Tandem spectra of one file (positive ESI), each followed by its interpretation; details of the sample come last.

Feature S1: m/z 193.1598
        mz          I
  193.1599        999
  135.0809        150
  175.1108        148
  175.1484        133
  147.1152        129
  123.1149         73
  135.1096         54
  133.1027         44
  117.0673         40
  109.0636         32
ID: Likely formula C13H20O ([M+H]+, ion C13H21O+). RT 1253 s.

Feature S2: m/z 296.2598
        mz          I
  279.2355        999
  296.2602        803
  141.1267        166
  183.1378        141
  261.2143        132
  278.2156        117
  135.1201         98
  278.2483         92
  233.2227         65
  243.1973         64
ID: Ion formula probably C18H34NO2+. RT 1254 s.

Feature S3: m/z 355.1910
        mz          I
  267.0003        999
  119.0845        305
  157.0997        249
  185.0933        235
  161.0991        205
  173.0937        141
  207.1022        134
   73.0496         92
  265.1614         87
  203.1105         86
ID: Reads as siloxane background ion. Estimated probability 0.95. RT 1255 s.

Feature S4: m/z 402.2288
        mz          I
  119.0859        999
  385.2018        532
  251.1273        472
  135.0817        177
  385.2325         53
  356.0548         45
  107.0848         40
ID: Likely formula C23H28O5 ([M+NH4]+, ion C23H32NO5+). Estimated probability 0.87. RT 1255 s.
Peak formulas, by exact mass: 385.2018 C23H29O5+ (NH3 lost) | 251.1273 C14H19O4+ (C9H13NO lost) | 135.0817 C9H11O+ | 119.0859 C9H11+ | 107.0848 C8H11+

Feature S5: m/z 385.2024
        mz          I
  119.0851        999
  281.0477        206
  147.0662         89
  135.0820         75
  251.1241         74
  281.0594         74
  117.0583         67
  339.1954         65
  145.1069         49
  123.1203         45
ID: Ion formula probably C23H29O5+. This ion alone may not settle the call. Estimated probability 0.88. RT 1256 s.
Peak formulas, by exact mass: 339.1954 C22H27O3+ (CH2O2 lost) | 147.0662 C6H11O4+ | 135.0820 C9H11O+ | 119.0851 C9H11+

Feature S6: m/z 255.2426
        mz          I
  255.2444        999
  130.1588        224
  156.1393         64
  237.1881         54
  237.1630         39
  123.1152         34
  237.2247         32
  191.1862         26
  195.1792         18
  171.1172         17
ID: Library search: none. Ranked ion formulas (unconfirmed): C15H31N2O+, score 0.10. By mass alone: 156.1393 C9H18NO+, 130.1588 C8H20N+. RT 1257 s.

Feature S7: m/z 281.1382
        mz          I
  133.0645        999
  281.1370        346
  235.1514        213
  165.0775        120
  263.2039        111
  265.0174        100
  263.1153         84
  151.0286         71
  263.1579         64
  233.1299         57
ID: Likely formula C15H20O5 ([M+H]+, ion C15H21O5+). Estimated probability 0.81. RT 1258 s.
Peak formulas, by exact mass: 281.1370 precursor | 133.0645 C9H9O+ (C6H12O4 lost)

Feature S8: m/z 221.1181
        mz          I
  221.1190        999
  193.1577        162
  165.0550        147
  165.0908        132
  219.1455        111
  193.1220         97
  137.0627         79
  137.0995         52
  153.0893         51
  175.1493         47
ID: Ion formula C13H17O3+; adduct and structure open. A better scan would help confirm this. RT 1259 s.

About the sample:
Species: Aspergillus sydowii
Acquired on: TripleTOF 5600
Preparation in this study: Cell-free supernatant lyophilized, extracted with cold acetone, resuspended in water:acetonitrile 95:5. Phenyl-Hexyl nanoLC, TripleTOF 5600+ ESI positive, data-dependent acquisition.
Material: culture supernatant
Treatment: 1 M NaCl (optimal)
Strain: EXF-12860
Time: 4 days
Method: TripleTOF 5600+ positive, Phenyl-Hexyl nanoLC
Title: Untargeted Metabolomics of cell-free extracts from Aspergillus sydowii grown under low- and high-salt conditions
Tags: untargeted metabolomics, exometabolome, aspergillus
